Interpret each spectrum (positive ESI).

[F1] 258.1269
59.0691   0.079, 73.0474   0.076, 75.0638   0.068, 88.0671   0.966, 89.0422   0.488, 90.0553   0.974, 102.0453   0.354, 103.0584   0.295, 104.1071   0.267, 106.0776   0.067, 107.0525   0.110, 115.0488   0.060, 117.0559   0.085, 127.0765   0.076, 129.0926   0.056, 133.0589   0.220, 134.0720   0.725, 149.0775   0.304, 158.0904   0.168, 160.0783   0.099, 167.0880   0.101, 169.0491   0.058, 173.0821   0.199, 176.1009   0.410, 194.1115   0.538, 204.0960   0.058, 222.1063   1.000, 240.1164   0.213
Precursor loses H2O to 240.1164, 2 H2O to 222.1063, CH2O2 + H2O to 194.1115. By mass alone: 104.1071 C5H14NO+, 90.0553 C3H8NO2+. Often a marker: 104.1071 (choline); isomers are possible. No confident formula. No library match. Observed at 6.9 min. Collision energy 35.

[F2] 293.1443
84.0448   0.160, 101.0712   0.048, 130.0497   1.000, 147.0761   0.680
The ion at 147.0761 would be the monomer if this is a proton-bound dimer. By mass alone: 147.0761 C5H11N2O3+, 130.0497 C5H8NO3+, 84.0448 C4H6NO+. Often a marker: 84.0448 (glutamate or glutamine fragment); isomers are possible. No confident formula. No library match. Observed at 7.4 min. Collision energy 35.

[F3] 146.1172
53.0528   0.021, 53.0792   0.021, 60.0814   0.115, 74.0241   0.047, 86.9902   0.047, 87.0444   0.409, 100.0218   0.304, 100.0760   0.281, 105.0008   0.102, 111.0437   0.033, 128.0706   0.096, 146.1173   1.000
Composition C7H16NO2+; not identified further. This scan alone may not settle the call. Confidence 0.98. The spectrum may be mixed. Observed at 6.6 min. Collision energy 35.
Annotated peaks: m/z 60.0814 C3H10N+ (loss of C4H6O2); m/z 74.0241 C2H4NO2+ (loss of C5H12); m/z 87.0444 C4H7O2+ (loss of C3H9N); m/z 100.0760 C5H10NO+ (loss of C2H6O); m/z 146.1173 C7H16NO2+ precursor

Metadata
Organism: Mus musculus
MS platform: Thermo Q Exactive Orbitrap
This injection: time: embryonic day 15; treatment: 13C-glucose infusion of dam for 3 hours; material: maternal serum; health: normal pregnancy (euglycemic); genotype: wild type dam; chromatography: HILIC; SeQuant ZIC-HILIC (150 x 2.1mm,5um)
Study: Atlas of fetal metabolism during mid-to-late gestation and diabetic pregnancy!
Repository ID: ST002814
